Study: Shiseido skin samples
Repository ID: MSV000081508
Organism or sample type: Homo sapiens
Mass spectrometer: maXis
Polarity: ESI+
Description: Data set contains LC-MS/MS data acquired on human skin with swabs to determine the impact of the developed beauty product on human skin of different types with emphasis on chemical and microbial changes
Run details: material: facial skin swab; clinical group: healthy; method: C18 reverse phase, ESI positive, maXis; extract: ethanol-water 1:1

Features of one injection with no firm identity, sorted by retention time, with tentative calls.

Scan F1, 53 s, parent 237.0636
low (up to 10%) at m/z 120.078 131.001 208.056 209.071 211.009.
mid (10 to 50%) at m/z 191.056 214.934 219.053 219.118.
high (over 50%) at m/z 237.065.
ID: Tentative composition C14H9N2O2+. A better scan would help confirm this.

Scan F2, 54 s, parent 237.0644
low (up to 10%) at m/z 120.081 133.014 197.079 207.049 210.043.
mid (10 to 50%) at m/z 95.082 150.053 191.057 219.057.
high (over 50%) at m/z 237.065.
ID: Tentative composition C14H9N2O2+. A better scan would help confirm this.

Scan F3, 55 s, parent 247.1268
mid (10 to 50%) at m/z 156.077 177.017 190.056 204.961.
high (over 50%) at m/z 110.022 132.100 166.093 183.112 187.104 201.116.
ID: Precursor loses C2H4O2 to 187.104, CH2O2 + H2O to 183.112.
